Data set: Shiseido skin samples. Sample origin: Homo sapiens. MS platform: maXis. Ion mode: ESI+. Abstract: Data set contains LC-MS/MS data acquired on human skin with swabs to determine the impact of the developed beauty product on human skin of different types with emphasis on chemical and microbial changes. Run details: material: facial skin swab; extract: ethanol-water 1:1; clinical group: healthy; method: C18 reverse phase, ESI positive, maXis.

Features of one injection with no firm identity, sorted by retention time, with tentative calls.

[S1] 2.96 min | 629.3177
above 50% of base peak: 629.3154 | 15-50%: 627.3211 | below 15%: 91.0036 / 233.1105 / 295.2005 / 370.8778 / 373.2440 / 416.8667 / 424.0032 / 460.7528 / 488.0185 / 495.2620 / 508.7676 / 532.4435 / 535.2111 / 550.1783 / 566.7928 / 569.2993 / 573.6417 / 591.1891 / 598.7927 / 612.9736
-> Ion formula C26H54KO14+; adduct and structure open. Another ion of the same compound would help confirm this.

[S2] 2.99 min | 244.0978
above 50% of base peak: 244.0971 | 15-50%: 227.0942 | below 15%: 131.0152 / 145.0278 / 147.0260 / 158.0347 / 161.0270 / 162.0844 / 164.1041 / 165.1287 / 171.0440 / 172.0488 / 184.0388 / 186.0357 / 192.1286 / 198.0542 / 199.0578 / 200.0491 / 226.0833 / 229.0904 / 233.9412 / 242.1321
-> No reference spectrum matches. Formula candidates: C14H14NO3+ (score 0.94, explains 55%). If right, neutral C14H13NO3, [M+H]+. If C14H14NO3+: fragments: 198.0542 C12H8NO2+, 184.0388 C11H6NO2+, 171.0440 C11H7O2+, 145.0278 C9H5O2+. Losses from the precursor: C2H6O to 198.0542.

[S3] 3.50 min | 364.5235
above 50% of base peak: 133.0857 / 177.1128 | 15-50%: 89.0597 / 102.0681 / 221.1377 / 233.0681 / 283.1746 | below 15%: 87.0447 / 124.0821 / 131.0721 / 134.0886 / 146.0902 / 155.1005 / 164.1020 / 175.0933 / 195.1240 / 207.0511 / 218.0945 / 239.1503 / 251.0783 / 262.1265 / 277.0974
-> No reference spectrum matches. Formula: undetermined. Low-mass fragments fit 89.0597 C4H9O2+, 87.0447 C4H7O2+. Commonly read as 89.0597 (polyethylene glycol unit), though other structures fit.

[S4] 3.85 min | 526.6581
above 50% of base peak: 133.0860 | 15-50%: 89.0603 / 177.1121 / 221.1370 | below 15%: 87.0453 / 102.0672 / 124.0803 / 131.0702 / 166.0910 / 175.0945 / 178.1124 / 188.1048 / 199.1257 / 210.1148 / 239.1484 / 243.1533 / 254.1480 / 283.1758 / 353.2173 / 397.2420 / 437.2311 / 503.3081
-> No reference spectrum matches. Formula: undetermined. Low-mass fragments fit 89.0603 C4H9O2+, 87.0453 C4H7O2+. Commonly read as 89.0603 (polyethylene glycol unit), though other structures fit.

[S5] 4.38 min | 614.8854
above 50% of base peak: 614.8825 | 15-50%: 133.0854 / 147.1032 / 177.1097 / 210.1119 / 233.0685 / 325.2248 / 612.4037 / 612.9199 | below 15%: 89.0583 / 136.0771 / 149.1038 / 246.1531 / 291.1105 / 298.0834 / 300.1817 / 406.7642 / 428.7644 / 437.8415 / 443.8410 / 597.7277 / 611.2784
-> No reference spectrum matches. Formula: undetermined. Low-mass fragments fit 89.0583 C4H9O2+. Commonly read as 89.0583 (polyethylene glycol unit), though other structures fit.

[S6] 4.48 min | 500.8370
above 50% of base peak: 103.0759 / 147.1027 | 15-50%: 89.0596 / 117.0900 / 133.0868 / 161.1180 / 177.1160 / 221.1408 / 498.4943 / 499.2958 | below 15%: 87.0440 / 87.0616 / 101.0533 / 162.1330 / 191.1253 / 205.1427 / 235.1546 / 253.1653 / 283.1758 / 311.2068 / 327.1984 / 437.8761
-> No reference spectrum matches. Formula: undetermined. Low-mass fragments fit 89.0596 C4H9O2+, 87.0440 C4H7O2+. Commonly read as 89.0596 (polyethylene glycol unit), though other structures fit.

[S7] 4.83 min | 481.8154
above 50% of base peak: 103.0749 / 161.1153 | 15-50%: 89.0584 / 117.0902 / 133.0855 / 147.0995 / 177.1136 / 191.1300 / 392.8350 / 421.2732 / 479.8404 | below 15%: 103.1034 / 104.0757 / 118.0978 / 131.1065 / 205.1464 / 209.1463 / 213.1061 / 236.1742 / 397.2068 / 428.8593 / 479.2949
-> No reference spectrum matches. Formula: undetermined. Low-mass fragments fit 118.0978 C4H12N3O+, 89.0584 C4H9O2+. Commonly read as 89.0584 (polyethylene glycol unit), though other structures fit.

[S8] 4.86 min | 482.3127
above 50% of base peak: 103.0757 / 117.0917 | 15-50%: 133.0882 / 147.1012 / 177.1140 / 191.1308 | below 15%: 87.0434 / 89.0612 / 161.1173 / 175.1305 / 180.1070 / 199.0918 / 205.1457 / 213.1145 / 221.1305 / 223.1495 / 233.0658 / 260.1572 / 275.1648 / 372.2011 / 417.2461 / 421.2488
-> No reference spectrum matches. Formula: undetermined. Low-mass fragments fit 89.0612 C4H9O2+, 87.0434 C4H7O2+.

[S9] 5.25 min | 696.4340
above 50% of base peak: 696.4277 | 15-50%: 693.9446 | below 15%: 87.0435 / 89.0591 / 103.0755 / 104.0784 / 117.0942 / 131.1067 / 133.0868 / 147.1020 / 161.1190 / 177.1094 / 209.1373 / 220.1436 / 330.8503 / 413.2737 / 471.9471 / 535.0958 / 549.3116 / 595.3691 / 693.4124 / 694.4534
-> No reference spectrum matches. Formula: undetermined. Low-mass fragments fit 89.0591 C4H9O2+, 87.0435 C4H7O2+. Commonly read as 89.0591 (polyethylene glycol unit), though other structures fit.

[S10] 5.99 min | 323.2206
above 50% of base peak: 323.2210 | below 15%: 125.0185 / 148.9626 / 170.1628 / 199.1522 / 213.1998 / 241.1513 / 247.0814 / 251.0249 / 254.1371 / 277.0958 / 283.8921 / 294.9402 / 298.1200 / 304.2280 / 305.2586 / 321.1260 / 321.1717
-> Tentative composition C17H32NaO4+. Another ion of the same compound would help confirm this.

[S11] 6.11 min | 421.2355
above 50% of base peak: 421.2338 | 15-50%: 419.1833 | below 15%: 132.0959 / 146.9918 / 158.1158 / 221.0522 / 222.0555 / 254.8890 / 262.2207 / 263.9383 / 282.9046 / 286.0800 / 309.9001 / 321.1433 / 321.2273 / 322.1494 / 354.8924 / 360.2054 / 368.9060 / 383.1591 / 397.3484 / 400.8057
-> Tentative composition C18H39NaO7P+.
